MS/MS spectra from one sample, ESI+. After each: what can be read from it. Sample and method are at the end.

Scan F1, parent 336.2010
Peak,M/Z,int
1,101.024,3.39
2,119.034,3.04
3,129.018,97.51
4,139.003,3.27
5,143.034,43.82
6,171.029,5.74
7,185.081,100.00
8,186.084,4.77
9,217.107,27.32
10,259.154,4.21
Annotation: C15H30NO7+; most likely C15H26O7 as [M+NH4]+. No structure assigned. (p = 1.00). Elutes at 4.9 min.
Assigned peaks: m/z 129.018 C5H5O4+; m/z 143.034 C6H7O4+; m/z 171.029 C7H7O5+; m/z 217.107 C10H17O5+; m/z 259.154 C13H23O5+ loss of C2H7NO2
Chance of each structure for C15H26O7 [M+NH4]+: 8% CCCCOC(=O)CC(O)(CC(=O)OCCCC)C(=O)OC (in silico); 4% CCCCOC(=O)CC(O)(CC(=O)OC)C(=O)OCCCC (in silico); 88% none of these

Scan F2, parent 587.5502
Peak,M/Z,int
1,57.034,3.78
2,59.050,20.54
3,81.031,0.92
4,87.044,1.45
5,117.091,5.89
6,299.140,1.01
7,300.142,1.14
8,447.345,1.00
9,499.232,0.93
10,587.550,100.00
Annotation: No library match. Ranked ion formulas (unconfirmed): C38H71N2O2+ (54% of fragment height). Low-mass fragments fit 87.044 C4H7O2+, 59.050 C3H7O+, 57.034 C3H5O+. Elutes at 6.0 min.

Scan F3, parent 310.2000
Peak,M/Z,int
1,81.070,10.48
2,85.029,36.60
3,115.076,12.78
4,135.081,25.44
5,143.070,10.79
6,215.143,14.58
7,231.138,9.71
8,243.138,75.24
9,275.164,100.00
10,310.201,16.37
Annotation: Ion formula probably C17H28NO4+. A better scan would help confirm this. (p = 0.70). Elutes at 4.5 min.
Assigned peaks: m/z 81.070 C6H9+; m/z 85.029 C4H5O2+; m/z 115.076 C6H11O2+; m/z 135.081 C9H11O+; m/z 143.070 C7H11O3+; m/z 215.143 C15H19O+ loss of C2H9NO3; m/z 231.138 C15H19O2+ loss of C2H9NO2; m/z 243.138 C16H19O2+ loss of CH9NO2; m/z 275.164 C17H23O3+ loss of H2O + NH3; m/z 310.201 C17H28NO4+ precursor

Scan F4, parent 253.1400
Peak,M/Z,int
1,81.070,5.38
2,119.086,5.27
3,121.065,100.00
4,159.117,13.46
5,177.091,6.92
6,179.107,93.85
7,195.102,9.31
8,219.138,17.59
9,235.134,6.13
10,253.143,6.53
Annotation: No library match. No confident formula. Low-mass fragments fit 81.070 C6H9+. Elutes at 4.5 min.

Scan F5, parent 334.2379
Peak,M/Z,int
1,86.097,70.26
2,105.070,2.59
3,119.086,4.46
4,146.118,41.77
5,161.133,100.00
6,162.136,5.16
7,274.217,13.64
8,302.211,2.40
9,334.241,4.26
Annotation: Likely COC(=O)C(CC(C)C)NC(=O)C(C)c1ccc(CC(C)C)cc1 or a close isomer (C20H31NO3, [M+H]+). Class: Prenol lipids. (p = 0.72). Elutes at 5.3 min.
Assigned peaks: m/z 86.097 C5H12N+; m/z 119.086 C9H11+; m/z 146.118 C7H16NO2+; m/z 161.133 C12H17+; m/z 274.217 C18H28NO+ loss of C2H4O2; m/z 334.241 C20H32NO3+ precursor
Chance of each structure for C20H31NO3 [M+H]+: 72% COC(=O)C(CC(C)C)NC(=O)C(C)c1ccc(CC(C)C)cc1; 7% CCC(C)C(NC(=O)C(C)c1ccc(CC(C)C)cc1)C(=O)OC; 21% none of these

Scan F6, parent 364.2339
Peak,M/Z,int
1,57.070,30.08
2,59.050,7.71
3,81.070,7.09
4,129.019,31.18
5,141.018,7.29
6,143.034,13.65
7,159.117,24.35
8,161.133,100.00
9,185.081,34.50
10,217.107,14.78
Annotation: C17H34NO7+; most likely C17H30O7 as [M+NH4]+. No structure assigned. A better scan would help confirm this. (p = 0.77). Elutes at 4.9 min.
Assigned peaks: m/z 57.070 C4H9+; m/z 59.050 C3H7O+; m/z 81.070 C6H9+; m/z 129.019 C5H5O4+; m/z 141.018 C6H5O4+; m/z 143.034 C6H7O4+; m/z 159.117 C12H15+; m/z 161.133 C12H17+; m/z 185.081 C9H13O4+; m/z 217.107 C10H17O5+
Chance of each structure for C17H30O7 [M+NH4]+: 30% CCCCOC(=O)CC(O)(CC(=O)OCCC)C(=O)OCCCC; 3% CCCCOC(=O)CC(O)(CC(=O)OCCCC)C(=O)OCCC (in silico); 3% CCCCOC(=O)CC(CC(=O)OC)(OCCCC)C(=O)OCC; 64% none of these

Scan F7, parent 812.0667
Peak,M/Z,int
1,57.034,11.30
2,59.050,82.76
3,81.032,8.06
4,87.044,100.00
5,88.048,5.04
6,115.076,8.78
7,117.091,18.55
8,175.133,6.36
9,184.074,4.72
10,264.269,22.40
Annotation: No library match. No confident formula. Low-mass fragments fit 87.044 C4H7O2+, 59.050 C3H7O+, 57.034 C3H5O+. Elutes at 6.5 min.

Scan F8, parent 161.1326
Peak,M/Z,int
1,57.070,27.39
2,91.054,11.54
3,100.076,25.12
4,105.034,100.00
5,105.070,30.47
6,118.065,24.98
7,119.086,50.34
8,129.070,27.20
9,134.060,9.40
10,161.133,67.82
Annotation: Ion formula probably C12H17+. Elutes at 5.4 min.

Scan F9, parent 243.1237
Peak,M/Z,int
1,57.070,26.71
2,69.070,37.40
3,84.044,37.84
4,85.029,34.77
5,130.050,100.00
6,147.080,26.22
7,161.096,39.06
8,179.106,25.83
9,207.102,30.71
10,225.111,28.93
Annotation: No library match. No confident formula. Mass differences fit 2 H2O to 207.102. Low-mass fragments fit 85.029 C4H5O2+, 84.044 C4H6NO+, 69.070 C5H9+, 57.070 C4H9+. Elutes at 8.6 min.

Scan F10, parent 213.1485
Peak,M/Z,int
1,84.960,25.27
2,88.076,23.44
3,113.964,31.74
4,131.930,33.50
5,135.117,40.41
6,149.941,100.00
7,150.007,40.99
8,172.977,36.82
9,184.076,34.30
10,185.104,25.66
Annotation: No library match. No confident formula. Low-mass fragments fit 135.117 C10H15+. Elutes at 8.1 min.

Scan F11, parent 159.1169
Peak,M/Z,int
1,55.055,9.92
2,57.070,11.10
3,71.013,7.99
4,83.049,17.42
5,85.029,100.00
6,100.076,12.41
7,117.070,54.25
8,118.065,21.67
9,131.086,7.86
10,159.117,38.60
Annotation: Ion formula probably C12H15+. Some main peaks are unassigned, so the spectrum may be mixed. Elutes at 8.7 min.

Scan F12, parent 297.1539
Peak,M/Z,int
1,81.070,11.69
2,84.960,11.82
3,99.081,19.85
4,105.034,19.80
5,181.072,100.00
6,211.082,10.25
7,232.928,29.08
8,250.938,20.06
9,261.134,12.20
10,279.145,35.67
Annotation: C13H21N4O4+; most likely C13H20N4O4 as [M+H]+. No structure assigned. Class: Imidazopyrimidines. (p = 0.95). Elutes at 8.1 min.
Assigned peaks: m/z 81.070 C6H9+; m/z 99.081 C6H11O+; m/z 105.034 C7H5O+; m/z 181.072 C7H9N4O2+; m/z 211.082 C8H11N4O3+ loss of C5H10O; m/z 261.134 C13H17N4O2+ loss of 2 H2O; m/z 279.145 C13H19N4O3+ loss of H2O
Chance of each structure for C13H20N4O4 [M+H]+: 8% 1-(5,6-dihydroxyhexyl)-3,7-dimethylpurine-2,6-dione, Cn1cnc2c1c(=O)n(CCCCC(O)CO)c(=O)n2C; 5% 1-(4,5-dihydroxyhexyl)-3,7-dimethylpurine-2,6-dione, CC(O)C(O)CCCn1c(=O)c2c(ncn2C)n(C)c1=O; 87% none of these

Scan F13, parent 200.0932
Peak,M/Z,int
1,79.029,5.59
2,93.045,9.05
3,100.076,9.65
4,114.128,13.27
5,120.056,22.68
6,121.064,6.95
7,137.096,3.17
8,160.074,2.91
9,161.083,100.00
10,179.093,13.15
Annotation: C10H10N5+; most likely C10H9N5 as [M+H]+. No structure assigned. A better scan would help confirm this. (p = 0.74). Elutes at 7.5 min.
Assigned peaks: m/z 79.029 C4H3N2+; m/z 93.045 C5H5N2+; m/z 120.056 C6H6N3+ loss of C4H4N2; m/z 161.083 C8H9N4+ loss of C2HN

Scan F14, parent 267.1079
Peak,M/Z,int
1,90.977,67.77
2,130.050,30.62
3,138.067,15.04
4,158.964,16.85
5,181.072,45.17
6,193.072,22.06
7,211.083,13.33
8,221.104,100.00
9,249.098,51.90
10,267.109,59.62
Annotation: [M+H]+ of C11H14N4O4; best candidate, uncertain: 1-(3-carboxypropyl)-3,7-dimethylxanthine, Cn1cnc2c1c(=O)n(CCCC(=O)O)c(=O)n2C. Class: Imidazopyrimidines. (p = 0.56). Elutes at 6.7 min.
Assigned peaks: m/z 130.050 C5H8NO3+; m/z 138.067 C6H8N3O+; m/z 181.072 C7H9N4O2+ loss of C4H6O2; m/z 193.072 C8H9N4O2+ loss of C3H6O2; m/z 211.083 C8H11N4O3+ loss of C3H4O; m/z 221.104 C10H13N4O2+ loss of CH2O2; m/z 249.098 C11H13N4O3+ loss of H2O; m/z 267.109 C11H15N4O4+ precursor
Chance of each structure for C11H14N4O4 [M+H]+: 56% 1-(3-carboxypropyl)-3,7-dimethylxanthine, Cn1cnc2c1c(=O)n(CCCC(=O)O)c(=O)n2C; 44% none of these

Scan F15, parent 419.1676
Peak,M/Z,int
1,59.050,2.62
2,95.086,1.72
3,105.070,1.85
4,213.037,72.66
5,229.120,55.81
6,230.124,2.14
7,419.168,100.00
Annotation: C20H28NaO8+; most likely C20H28O8 as [M+Na]+. No structure assigned. (p = 0.87). Elutes at 4.5 min.
Assigned peaks: m/z 213.037 C7H10NaO6+; m/z 229.120 C13H18NaO2+; m/z 419.168 C20H28NaO8+ precursor

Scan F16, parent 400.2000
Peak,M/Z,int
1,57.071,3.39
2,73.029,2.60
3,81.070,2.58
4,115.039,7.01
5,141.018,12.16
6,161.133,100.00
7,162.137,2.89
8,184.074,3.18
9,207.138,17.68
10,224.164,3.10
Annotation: [M+NH4]+ of C19H26O8; a weak lead is CC(C)Cc1ccc(C(C)C(=O)OC2OC(C(=O)O)C(O)C(O)C2O)cc1 or something close to it. Class: Organooxygen compounds. (p = 0.51). Elutes at 5.0 min.
Assigned peaks: m/z 115.039 C5H7O3+; m/z 141.018 C6H5O4+; m/z 161.133 C12H17+; m/z 207.138 C13H19O2+
Chance of each structure for C19H26O8 [M+NH4]+: 51% CC(C)Cc1ccc(C(C)C(=O)OC2OC(C(=O)O)C(O)C(O)C2O)cc1; 49% none of these

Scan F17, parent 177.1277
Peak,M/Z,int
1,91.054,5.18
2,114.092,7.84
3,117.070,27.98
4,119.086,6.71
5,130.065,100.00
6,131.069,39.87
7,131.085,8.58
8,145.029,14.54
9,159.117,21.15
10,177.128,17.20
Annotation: Ion formula C12H17O+; adduct and structure open. This ion alone may not settle the call. Some main peaks are unassigned, so the spectrum may be mixed. Elutes at 8.5 min.

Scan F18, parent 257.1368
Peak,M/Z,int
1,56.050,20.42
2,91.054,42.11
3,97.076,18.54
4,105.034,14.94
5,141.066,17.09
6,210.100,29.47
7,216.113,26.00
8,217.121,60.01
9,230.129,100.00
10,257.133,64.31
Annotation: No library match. No confident formula. Low-mass fragments fit 97.076 C5H9N2+, 91.054 C7H7+, 56.050 C3H6N+. Elutes at 5.5 min.

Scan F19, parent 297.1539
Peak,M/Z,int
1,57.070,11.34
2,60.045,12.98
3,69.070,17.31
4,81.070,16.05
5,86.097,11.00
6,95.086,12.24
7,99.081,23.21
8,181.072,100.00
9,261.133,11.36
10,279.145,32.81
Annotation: C13H21N4O4+; most likely C13H20N4O4 as [M+H]+. No structure assigned. (p = 0.77). Elutes at 5.3 min.
Assigned peaks: m/z 57.070 C4H9+; m/z 60.045 C2H6NO+; m/z 69.070 C5H9+; m/z 81.070 C6H9+; m/z 86.097 C5H12N+; m/z 95.086 C7H11+; m/z 99.081 C6H11O+; m/z 181.072 C7H9N4O2+; m/z 261.133 C13H17N4O2+ loss of 2 H2O; m/z 279.145 C13H19N4O3+ loss of H2O
Chance of each structure for C13H20N4O4 [M+H]+: 14% 1-(5,6-dihydroxyhexyl)-3,7-dimethylpurine-2,6-dione, Cn1cnc2c1c(=O)n(CCCCC(O)CO)c(=O)n2C; 5% 1-(4,5-dihydroxyhexyl)-3,7-dimethylpurine-2,6-dione, CC(O)C(O)CCCn1c(=O)c2c(ncn2C)n(C)c1=O; 81% none of these

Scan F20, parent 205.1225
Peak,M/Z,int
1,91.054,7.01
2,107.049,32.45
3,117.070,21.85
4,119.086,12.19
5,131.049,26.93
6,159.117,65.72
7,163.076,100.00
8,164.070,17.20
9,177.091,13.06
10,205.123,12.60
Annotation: Ion formula C13H17O2+; adduct and structure open. (p = 0.99). Elutes at 4.7 min.
Assigned peaks: m/z 91.054 C7H7+; m/z 107.049 C7H7O+ loss of C6H10O; m/z 117.070 C9H9+ loss of C4H8O2; m/z 119.086 C9H11+ loss of C4H6O2; m/z 131.049 C9H7O+ loss of C4H10O; m/z 159.117 C12H15+ loss of CH2O2; m/z 163.076 C10H11O2+ loss of C3H6; m/z 177.091 C11H13O2+ loss of C2H4; m/z 205.123 C13H17O2+ precursor
Chance of each structure: 28% 2-Hydroxyibuprofen, CC(C(=O)O)c1ccc(CC(C)(C)O)cc1 as [M+H-H2O]+; 5% 3-Isovalidene-3alpha,4-dihydrophthalide, CC(C)CC=C1OC(=O)C2=CC=CCC12 as [M+H]+; 67% none of these

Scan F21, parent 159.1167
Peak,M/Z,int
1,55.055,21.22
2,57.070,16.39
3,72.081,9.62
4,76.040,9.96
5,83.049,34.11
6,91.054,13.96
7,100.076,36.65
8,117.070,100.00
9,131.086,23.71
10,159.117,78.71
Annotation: Ion formula probably C12H15+. (p = 0.80). Elutes at 4.6 min.
Assigned peaks: m/z 55.055 C4H7+; m/z 57.070 C4H9+; m/z 91.054 C7H7+ loss of C5H8; m/z 117.070 C9H9+ loss of C3H6; m/z 131.086 C10H11+ loss of C2H4; m/z 159.117 C12H15+ precursor

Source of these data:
Organism or sample type: Homo sapiens
Acquired on: Q Exactive
Study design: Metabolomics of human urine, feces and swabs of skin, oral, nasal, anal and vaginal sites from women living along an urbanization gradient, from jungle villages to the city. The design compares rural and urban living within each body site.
Clinical group: healthy
Extract: methanol
Method: C18 positive ESI, Q Exactive
Material: urine
Title: Amerindians UrbanizationGradient
Accession: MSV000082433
